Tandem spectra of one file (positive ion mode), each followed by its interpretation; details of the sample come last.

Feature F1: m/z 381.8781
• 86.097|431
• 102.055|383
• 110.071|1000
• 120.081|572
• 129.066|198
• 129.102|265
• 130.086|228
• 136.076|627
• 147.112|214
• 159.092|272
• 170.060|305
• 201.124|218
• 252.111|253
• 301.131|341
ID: By mass alone: 129.066 C5H9N2O2+, 102.055 C4H8NO2+, 86.097 C5H12N+. RT 2.9 min.

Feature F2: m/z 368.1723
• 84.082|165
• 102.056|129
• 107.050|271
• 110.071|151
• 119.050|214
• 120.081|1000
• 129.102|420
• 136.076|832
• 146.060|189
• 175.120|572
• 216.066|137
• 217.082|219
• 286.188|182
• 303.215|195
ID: By mass alone: 107.050 C7H7O+, 102.056 C4H8NO2+. RT 2.9 min.

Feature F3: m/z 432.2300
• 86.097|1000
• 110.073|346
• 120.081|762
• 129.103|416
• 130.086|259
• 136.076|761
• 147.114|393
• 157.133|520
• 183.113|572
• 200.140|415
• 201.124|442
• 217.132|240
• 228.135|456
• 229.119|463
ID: By mass alone: 86.097 C5H12N+. RT 2.9 min.

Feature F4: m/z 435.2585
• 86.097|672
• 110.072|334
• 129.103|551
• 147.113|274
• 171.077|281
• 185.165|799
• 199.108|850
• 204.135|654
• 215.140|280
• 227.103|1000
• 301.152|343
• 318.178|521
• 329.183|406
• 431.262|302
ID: By mass alone: 86.097 C5H12N+. RT 2.9 min.

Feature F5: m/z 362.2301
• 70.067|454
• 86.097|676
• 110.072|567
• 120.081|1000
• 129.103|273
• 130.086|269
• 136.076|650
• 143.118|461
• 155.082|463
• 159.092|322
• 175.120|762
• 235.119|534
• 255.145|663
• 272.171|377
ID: By mass alone: 159.092 C10H11N2+, 86.097 C5H12N+. RT 2.9 min.

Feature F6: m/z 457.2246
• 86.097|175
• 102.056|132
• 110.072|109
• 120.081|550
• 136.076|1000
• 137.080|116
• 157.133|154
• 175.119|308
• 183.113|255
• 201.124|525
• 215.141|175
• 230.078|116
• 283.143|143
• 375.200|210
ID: By mass alone: 102.056 C4H8NO2+, 86.097 C5H12N+. RT 2.9 min.

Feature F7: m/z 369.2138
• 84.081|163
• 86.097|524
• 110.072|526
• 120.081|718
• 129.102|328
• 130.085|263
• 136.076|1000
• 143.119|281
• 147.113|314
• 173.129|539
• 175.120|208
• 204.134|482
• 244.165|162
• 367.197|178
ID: Tentative composition C17H29N4O5+. Estimated probability 0.69. RT 2.9 min.
Peak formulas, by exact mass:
  m/z 84.081 C5H10N+
  m/z 86.097 C5H12N+
  m/z 110.072 C5H8N3+
  m/z 143.119 C7H15N2O+
  m/z 173.129 C8H17N2O2+
  m/z 204.134 C8H18N3O3+
  m/z 244.165 C11H22N3O3+

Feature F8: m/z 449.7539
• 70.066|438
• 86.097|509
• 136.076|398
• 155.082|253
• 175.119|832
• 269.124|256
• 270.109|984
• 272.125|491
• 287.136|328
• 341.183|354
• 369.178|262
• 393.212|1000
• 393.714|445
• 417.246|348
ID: By mass alone: 86.097 C5H12N+, 70.066 C4H8N+. RT 2.9 min.

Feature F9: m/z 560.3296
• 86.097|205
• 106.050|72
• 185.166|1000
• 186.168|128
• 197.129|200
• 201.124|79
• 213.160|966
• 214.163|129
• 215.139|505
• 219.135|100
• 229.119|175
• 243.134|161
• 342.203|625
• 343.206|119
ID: Tentatively CCC(C)C(NC(=O)C(NC(=O)C(CC(C)C)NC(=O)C(N)CCC(=O)O)C(C)C)C(=O)NC(CO)C(=O)O or a related isomer (C25H45N5O9, [M+H]+). Estimated probability 0.52. RT 3.0 min.
Peak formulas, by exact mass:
  m/z 86.097 C5H12N+
  m/z 106.050 C3H8NO3+
  m/z 185.166 C10H21N2O+
  m/z 197.129 C10H17N2O2+
  m/z 201.124 C9H17N2O3+
  m/z 213.160 C11H21N2O2+
  m/z 215.139 C10H19N2O3+
  m/z 219.135 C9H19N2O4+
  m/z 229.119 C10H17N2O4+
  m/z 243.134 C11H19N2O4+
  m/z 342.203 C16H28N3O5+

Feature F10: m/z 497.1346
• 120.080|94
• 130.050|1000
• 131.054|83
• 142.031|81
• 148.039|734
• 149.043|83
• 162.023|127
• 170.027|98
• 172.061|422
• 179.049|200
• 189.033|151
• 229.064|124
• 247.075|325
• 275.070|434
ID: Ion C20H25N4O9S+, likely [M+H]+ of C20H24N4O9S; structure open. Likely class: Carboxylic acids and derivatives. Estimated probability 0.80. RT 3.0 min.
Peak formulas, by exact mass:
  m/z 130.050 C5H8NO3+
  m/z 142.031 C6H8NOS+
  m/z 148.039 C8H6NO2+
  m/z 162.023 C5H8NO3S+
  m/z 170.027 C7H8NO2S+
  m/z 172.061 C7H10NO4+
Candidates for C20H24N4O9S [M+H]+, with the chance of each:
  0.10 CC(=O)NC(CCC(=O)NC(CSC(=O)c1ccccc1NC=O)C(=O)NCC(=O)O)C(=O)O (in silico)
  0.90 not listed

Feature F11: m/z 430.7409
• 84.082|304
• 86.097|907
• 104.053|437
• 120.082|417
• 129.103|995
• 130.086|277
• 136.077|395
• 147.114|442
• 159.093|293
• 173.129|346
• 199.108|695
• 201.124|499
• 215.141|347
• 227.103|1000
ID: By mass alone: 86.097 C5H12N+, 84.082 C5H10N+. RT 3.0 min.

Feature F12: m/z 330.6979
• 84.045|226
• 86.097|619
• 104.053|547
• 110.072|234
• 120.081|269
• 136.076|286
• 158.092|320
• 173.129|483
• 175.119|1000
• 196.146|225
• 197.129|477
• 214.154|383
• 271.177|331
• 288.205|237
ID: By mass alone: 86.097 C5H12N+, 84.045 C4H6NO+. RT 3.0 min.

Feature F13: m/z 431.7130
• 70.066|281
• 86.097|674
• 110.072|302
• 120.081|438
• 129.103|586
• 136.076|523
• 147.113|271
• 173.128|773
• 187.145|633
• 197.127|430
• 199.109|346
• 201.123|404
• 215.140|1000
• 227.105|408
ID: By mass alone: 86.097 C5H12N+, 70.066 C4H8N+. RT 3.0 min.

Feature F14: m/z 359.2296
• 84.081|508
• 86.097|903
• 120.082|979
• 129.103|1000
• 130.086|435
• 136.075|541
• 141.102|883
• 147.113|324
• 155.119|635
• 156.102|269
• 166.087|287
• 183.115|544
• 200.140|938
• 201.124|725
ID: Tentatively Asn-Ile-Leu, CCC(C)C(NC(=O)C(N)CC(N)=O)C(=O)NC(CC(C)C)C(=O)O or a related isomer (C16H30N4O5, [M+H]+). Estimated probability 0.52. RT 3.0 min.
Peak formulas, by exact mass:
  m/z 84.081 C5H10N+
  m/z 86.097 C5H12N+
  m/z 130.086 C6H12NO2+
  m/z 141.102 C7H13N2O+
  m/z 156.102 C8H14NO2+
  m/z 200.140 C9H18N3O2+
  m/z 201.124 C9H17N2O3+

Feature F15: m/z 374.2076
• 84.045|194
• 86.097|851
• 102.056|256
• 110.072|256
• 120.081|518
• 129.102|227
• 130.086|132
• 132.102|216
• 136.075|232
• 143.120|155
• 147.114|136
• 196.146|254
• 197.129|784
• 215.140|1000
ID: Formula candidates: C20H28N3O4+ (score 0.42, explains 89%). By mass alone: 102.056 C4H8NO2+, 86.097 C5H12N+, 84.045 C4H6NO+. RT 3.0 min.

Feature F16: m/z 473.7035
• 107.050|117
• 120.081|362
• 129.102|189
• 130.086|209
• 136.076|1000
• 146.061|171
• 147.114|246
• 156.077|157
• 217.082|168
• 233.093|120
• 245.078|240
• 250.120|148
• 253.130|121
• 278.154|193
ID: By mass alone: 107.050 C7H7O+. RT 3.0 min.

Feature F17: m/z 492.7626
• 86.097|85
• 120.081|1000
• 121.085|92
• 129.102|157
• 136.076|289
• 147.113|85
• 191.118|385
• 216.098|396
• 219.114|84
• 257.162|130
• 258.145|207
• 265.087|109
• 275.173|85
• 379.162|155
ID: By mass alone: 86.097 C5H12N+. RT 3.0 min.

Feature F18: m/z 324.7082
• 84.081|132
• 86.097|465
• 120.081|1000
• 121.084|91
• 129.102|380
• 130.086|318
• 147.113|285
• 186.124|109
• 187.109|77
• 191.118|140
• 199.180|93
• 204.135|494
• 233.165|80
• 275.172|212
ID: By mass alone: 86.097 C5H12N+, 84.081 C5H10N+. RT 3.0 min.

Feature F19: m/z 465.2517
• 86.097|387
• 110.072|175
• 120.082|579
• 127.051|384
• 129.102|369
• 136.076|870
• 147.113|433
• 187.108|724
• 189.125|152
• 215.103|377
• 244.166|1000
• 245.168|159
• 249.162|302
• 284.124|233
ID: By mass alone: 86.097 C5H12N+. RT 3.0 min.

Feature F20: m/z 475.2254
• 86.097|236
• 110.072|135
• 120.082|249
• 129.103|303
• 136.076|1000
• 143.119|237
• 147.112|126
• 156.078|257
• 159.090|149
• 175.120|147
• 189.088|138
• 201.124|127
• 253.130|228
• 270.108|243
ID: By mass alone: 143.119 C7H15N2O+, 86.097 C5H12N+. RT 3.1 min.

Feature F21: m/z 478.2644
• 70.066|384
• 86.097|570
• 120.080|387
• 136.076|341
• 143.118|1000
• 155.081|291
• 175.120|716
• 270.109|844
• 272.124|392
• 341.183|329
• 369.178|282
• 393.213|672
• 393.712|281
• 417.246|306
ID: Tentative composition C21H37N5NaO6+. This ion alone may not settle the call. Estimated probability 0.59. RT 3.1 min.
Peak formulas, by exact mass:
  m/z 70.066 C4H8N+
  m/z 86.097 C5H12N+
  m/z 143.118 C7H15N2O+
  m/z 155.081 C7H11N2O2+
  m/z 417.246 C20H34N4NaO4+ (CH3NO2 lost)

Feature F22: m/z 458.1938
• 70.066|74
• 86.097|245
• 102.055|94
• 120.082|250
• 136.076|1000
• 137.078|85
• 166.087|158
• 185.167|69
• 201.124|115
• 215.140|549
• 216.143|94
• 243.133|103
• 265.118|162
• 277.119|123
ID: Tentatively Tyr-Glu-Phe, NC(Cc1ccc(O)cc1)C(=O)NC(CCC(=O)O)C(=O)NC(Cc1ccccc1)C(=O)O or a related isomer (C23H27N3O7, [M+H]+). Estimated probability 0.62. RT 3.1 min.
Peak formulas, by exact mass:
  m/z 70.066 C4H8N+
  m/z 86.097 C5H12N+
  m/z 102.055 C4H8NO2+
  m/z 166.087 C9H12NO2+
  m/z 201.124 C9H17N2O3+
  m/z 215.140 C10H19N2O3+
  m/z 243.133 C11H19N2O4+
  m/z 265.118 C13H17N2O4+
  m/z 277.119 C14H17N2O4+
Candidates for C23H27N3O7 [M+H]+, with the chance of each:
  0.62 Tyr-Glu-Phe, NC(Cc1ccc(O)cc1)C(=O)NC(CCC(=O)O)C(=O)NC(Cc1ccccc1)C(=O)O
  0.07 Glu-Tyr-Phe, NC(CCC(=O)O)C(=O)NC(Cc1ccc(O)cc1)C(=O)NC(Cc1ccccc1)C(=O)O
  0.31 not listed

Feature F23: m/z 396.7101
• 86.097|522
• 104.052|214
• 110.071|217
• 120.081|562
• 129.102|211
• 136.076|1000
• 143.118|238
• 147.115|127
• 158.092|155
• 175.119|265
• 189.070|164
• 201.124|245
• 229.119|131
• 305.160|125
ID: By mass alone: 158.092 C6H12N3O2+, 86.097 C5H12N+. RT 3.1 min.

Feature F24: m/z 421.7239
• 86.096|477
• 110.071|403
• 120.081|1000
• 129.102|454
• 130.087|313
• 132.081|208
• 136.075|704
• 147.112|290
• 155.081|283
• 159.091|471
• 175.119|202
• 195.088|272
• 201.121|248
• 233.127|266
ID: By mass alone: 159.091 C10H11N2+, 132.081 C9H10N+, 130.087 C6H12NO2+, 110.071 C5H8N3+, 86.096 C5H12N+. RT 3.1 min.

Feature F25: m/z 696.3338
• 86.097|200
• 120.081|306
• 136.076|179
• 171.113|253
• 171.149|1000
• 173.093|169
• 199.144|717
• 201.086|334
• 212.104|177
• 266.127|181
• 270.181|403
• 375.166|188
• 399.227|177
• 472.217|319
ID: By mass alone: 86.097 C5H12N+. RT 3.1 min.

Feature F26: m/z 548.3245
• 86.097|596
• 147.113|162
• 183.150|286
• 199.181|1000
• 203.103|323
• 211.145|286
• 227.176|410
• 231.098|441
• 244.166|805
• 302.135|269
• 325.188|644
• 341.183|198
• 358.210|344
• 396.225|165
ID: Tentative composition C27H50NO8S+. This spectrum alone may not be enough to confirm it. Much of the strong signal is not assigned to this ion. RT 3.1 min.

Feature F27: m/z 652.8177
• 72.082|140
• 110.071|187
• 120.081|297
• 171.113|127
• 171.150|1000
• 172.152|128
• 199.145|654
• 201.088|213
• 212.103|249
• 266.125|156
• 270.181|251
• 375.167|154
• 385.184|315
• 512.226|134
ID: By mass alone: 171.150 C9H19N2O+, 72.082 C4H10N+. RT 3.1 min.

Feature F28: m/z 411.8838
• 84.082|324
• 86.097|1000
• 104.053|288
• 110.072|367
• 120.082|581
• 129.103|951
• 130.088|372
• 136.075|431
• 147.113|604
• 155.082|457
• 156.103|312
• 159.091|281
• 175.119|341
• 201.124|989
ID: By mass alone: 86.097 C5H12N+, 84.082 C5H10N+. RT 3.1 min.

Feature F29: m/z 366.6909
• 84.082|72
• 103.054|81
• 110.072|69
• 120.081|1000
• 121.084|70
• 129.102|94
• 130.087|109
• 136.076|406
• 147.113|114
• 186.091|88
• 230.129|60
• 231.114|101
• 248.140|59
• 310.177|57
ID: By mass alone: 130.087 C6H12NO2+, 103.054 C8H7+, 84.082 C5H10N+. RT 3.2 min.

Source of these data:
Organism or sample type: Mus musculus
MS platform: impact
Method: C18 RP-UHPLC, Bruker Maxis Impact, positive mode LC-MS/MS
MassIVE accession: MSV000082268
